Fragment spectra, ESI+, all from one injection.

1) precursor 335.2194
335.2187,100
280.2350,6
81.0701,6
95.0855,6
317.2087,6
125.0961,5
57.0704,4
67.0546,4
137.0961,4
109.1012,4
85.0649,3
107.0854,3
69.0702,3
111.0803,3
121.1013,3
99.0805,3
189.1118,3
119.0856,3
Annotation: Fragments: 317.2087 C18H30NaO3+, 125.0961 C8H13O+, 95.0855 C7H11+, 81.0701 C6H9+. Best ion formula, uncertain: C18H32NaO4+. RT 3.4 min.

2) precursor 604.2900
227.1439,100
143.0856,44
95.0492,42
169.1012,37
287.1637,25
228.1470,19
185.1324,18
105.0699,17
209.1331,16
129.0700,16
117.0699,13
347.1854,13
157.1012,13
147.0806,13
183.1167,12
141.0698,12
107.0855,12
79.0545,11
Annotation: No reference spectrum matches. Tentative formulas, best first: C35H42NO8+, score 0.15. Small ions: 169.1012 C13H13+, 143.0856 C11H11+, 129.0700 C10H9+, 117.0699 C9H9+, 105.0699 C8H9+. RT 3.4 min.

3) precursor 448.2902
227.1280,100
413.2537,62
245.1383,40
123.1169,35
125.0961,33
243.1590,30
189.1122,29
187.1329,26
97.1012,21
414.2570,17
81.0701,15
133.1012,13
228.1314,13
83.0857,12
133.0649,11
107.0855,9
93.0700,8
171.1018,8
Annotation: Best ion formula, uncertain: C22H42NO8+. RT 3.4 min.

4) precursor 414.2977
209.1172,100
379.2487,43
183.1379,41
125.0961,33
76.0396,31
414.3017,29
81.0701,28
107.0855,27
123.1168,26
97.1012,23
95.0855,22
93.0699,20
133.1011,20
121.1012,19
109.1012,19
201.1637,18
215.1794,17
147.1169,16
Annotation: [M+H-2H2O]+ of C26H43NO5; best candidate, uncertain: Glycoursodeoxycholic acid, CC(CCC(=O)NCC(=O)O)C1CCC2C3C(O)CC4CC(O)CCC4(C)C3CCC12C. Likely class: Steroids and steroid derivatives. A better scan would help confirm this. RT 3.4 min.
Chance of each structure for C26H43NO5 [M+H-2H2O]+: Glycoursodeoxycholic acid, CC(CCC(=O)NCC(=O)O)C1CCC2C3C(O)CC4CC(O)CCC4(C)C3CCC12C: 0.54; Glycohyodeoxycholic acid, CC(CCC(=O)NCC(=O)O)C1CCC2C3CC(O)C4CC(O)CCC4(C)C3CCC12C: 0.10; not listed: 0.36

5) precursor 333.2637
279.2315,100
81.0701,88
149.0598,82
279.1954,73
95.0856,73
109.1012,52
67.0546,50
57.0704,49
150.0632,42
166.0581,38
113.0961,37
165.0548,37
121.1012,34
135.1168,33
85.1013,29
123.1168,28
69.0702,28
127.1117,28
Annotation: [M+H]+ of C18H36O5; a weak lead is 9,10,11-trihydroxyoctadecanoic acid, CCCCCCCC(O)C(O)C(O)CCCCCCCC(=O)O or something close to it. RT 3.4 min.
Chance of each structure for C18H36O5 [M+H]+: 9,10,11-trihydroxyoctadecanoic acid, CCCCCCCC(O)C(O)C(O)CCCCCCCC(=O)O: 0.12; Isophloionolic acid, O=C(O)CCCCCCCC(O)C(O)CCCCCCCCO: 0.05; 9,10,12-trihydroxyoctadecanoic acid, CCCCCCC(O)CC(O)C(O)CCCCCCCC(=O)O: 0.03; not listed: 0.80

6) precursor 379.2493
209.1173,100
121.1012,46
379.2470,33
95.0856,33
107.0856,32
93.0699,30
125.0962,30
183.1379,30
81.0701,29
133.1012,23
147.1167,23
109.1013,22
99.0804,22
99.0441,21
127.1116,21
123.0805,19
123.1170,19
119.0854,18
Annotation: Likely formula C22H34O5 ([M+H]+, ion C22H35O5+). A better scan would help confirm this. RT 3.4 min.

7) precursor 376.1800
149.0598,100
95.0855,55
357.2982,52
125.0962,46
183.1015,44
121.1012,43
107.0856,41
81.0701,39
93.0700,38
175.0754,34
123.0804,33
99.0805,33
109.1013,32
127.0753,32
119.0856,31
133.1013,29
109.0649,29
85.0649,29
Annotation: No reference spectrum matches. Formula: undetermined. Small ions: 109.1013 C8H13+, 107.0856 C8H11+, 95.0855 C7H11+, 93.0700 C7H9+, 81.0701 C6H9+. RT 3.4 min.

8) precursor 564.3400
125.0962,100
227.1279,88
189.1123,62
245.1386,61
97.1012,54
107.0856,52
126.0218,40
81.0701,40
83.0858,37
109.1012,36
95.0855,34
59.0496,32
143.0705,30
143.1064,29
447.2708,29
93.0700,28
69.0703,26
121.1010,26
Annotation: Likely formula C27H46O11 ([M+NH4]+, ion C27H50NO11+). A better scan would help confirm this. RT 3.4 min.

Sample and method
Organism: Homo sapiens
Mass spectrometer: Q Exactive
Extract: ethanol-water (9:1)
Time: day 2
Method: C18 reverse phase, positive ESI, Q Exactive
Material: feces
Accession: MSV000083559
